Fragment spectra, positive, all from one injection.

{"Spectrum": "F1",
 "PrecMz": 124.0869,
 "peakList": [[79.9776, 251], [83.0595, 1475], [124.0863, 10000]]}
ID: Composition C6H10N3+; not identified further. This scan alone may not settle the call. tR 540 s.
Assigned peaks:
83.0595: C4H7N2+ (loss of C2H3N)
124.0863: C6H10N3+ (precursor)

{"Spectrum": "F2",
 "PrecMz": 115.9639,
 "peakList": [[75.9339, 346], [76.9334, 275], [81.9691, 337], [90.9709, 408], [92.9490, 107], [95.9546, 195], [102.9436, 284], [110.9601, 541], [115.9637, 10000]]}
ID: Reads as inorganic or metal-containing ion. tR 531 s.

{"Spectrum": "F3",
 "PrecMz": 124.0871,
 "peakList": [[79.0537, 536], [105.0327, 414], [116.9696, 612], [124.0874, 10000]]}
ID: Ion C6H10N3+, likely [M+H]+ of C6H9N3; structure open. tR 549 s.

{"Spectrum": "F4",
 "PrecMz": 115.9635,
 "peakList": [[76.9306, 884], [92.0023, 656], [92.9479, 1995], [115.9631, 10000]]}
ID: Reads as inorganic or metal-containing ion. This scan alone may not settle the call. tR 534 s.

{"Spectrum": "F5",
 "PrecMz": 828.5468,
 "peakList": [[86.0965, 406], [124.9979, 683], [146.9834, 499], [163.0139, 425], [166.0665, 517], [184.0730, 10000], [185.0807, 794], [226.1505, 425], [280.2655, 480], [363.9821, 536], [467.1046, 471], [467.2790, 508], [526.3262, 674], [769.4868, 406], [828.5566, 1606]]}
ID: Ion formula probably C46H80NNaO8P+. This scan alone may not settle the call. tR 525 s.
Assigned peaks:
86.0965: C5H12N+
146.9834: C4H4O4P+
163.0139: C3H9NaO4P+
185.0807: C9H13O4+
828.5566: C46H80NNaO8P+ (precursor)

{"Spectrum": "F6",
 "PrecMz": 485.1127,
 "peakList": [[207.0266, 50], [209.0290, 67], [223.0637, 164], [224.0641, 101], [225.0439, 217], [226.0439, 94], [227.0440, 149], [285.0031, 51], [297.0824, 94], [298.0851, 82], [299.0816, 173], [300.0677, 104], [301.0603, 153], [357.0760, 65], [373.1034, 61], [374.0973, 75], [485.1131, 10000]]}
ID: Ion formula probably C23H21F3N2NaO3S+. This ion alone may not settle the call. tR 553 s.
Assigned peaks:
209.0290: C8H5F3N2Na+
223.0637: C12H9FN2Na+
485.1131: C23H21F3N2NaO3S+ (precursor)

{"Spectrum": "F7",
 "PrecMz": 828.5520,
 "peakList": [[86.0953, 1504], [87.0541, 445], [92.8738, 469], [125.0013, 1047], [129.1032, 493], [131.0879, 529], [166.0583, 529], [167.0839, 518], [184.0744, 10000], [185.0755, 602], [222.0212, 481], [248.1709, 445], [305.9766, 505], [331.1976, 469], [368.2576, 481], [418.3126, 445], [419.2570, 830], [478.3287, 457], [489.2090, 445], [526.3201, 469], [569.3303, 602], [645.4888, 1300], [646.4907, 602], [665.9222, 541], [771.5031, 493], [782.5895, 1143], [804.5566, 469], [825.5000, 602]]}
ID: Ion formula probably C48H79NO8P+. tR 521 s.

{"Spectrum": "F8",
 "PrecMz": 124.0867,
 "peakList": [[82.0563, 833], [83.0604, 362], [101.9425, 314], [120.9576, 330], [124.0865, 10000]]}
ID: Composition C6H10N3+; not identified further. tR 537 s.

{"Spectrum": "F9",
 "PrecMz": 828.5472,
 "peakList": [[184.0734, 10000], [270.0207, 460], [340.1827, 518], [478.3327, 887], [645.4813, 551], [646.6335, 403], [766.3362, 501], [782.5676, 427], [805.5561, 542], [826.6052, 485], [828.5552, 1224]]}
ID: Ion formula probably C46H80NNaO8P+. Class: Glycerophospholipids. This scan alone may not settle the call. tR 532 s.
Assigned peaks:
478.3327: C31H44NO3+
828.5552: C46H80NNaO8P+ (precursor)

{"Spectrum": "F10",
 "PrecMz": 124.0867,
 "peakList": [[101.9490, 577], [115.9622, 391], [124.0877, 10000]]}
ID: Composition C6H10N3+; not identified further. This scan alone may not settle the call. tR 541 s.

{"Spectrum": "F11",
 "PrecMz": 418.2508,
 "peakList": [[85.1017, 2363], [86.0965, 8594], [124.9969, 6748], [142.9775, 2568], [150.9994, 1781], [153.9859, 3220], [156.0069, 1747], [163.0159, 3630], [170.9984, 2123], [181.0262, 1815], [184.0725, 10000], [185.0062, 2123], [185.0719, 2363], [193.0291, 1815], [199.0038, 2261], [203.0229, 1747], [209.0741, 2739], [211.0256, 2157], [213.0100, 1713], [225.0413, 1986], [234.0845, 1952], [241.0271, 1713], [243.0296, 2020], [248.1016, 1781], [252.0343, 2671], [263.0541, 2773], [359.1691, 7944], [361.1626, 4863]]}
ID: No annotation. tR 531 s.

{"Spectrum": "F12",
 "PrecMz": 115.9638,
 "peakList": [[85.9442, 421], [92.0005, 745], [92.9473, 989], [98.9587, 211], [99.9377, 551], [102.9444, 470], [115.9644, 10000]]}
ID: Reads as inorganic or metal-containing ion. tR 533 s.

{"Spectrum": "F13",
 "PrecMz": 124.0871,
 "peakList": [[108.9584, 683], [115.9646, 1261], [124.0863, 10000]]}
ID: Ion formula probably C6H10N3+. This scan alone may not settle the call. tR 522 s.

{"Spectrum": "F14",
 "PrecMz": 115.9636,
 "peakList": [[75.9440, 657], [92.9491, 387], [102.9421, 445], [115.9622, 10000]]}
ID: Reads as inorganic or metal-containing ion. This scan alone may not settle the call. tR 532 s.

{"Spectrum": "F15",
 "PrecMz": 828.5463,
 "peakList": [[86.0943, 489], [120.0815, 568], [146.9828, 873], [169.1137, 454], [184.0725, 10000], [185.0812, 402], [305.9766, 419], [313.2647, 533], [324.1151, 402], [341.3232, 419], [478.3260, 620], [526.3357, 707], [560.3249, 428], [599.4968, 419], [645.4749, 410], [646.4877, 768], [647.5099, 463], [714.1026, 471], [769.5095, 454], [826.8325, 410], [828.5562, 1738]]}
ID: Ion formula probably C46H80NNaO8P+. Class: Glycerophospholipids. This scan alone may not settle the call. tR 517 s.
Assigned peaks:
120.0815: C8H10N+
185.0812: C9H13O4+
305.9766: C10H6NNaO7P+
478.3260: C22H50NNaO6P+
828.5562: C46H80NNaO8P+ (precursor)

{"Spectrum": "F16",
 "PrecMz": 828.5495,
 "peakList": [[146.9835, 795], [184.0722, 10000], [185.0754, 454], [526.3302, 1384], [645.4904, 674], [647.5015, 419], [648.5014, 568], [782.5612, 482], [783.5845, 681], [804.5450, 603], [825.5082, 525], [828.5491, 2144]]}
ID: Ion C48H79NO8P+, likely [M+H]+ of C48H78NO8P; structure open. This scan alone may not settle the call. tR 547 s.
Assigned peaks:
146.9835: C4H4O4P+
526.3302: C28H49NO6P+
648.5014: C42H66NO4+
828.5491: C48H79NO8P+ (precursor)

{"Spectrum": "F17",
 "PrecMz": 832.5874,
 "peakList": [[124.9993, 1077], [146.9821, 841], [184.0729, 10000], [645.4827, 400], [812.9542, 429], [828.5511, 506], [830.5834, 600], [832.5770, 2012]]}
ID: Ion C48H83NO8P+, likely [M+H]+ of C48H82NO8P; structure open. Class: Glycerophospholipids. tR 527 s.
Assigned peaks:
124.9993: C2H6O4P+
645.4827: C36H70O7P+
832.5770: C48H83NO8P+ (precursor)

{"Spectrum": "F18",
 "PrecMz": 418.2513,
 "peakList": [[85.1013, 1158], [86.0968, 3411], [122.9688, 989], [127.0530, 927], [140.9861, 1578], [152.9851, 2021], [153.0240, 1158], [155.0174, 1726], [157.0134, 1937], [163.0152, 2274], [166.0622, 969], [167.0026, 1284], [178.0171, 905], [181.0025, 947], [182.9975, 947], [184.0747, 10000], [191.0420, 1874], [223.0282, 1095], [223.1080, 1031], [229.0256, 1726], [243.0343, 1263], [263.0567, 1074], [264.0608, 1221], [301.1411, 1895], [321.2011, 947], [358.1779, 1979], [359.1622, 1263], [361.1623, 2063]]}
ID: Not annotated. tR 522 s.

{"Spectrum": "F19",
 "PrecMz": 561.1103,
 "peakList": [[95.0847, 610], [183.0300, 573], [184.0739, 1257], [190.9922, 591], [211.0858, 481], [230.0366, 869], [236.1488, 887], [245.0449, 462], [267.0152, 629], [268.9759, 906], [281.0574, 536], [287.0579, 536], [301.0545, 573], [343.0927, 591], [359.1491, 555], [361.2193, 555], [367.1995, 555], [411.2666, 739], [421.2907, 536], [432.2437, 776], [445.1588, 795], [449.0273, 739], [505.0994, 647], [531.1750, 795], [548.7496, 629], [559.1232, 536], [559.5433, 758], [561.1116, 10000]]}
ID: Unassigned. tR 530 s.

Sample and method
Mass spectrometer: maXis 4G
This injection: run type: blank
Data set: Nobel twin study blood plasma
MassIVE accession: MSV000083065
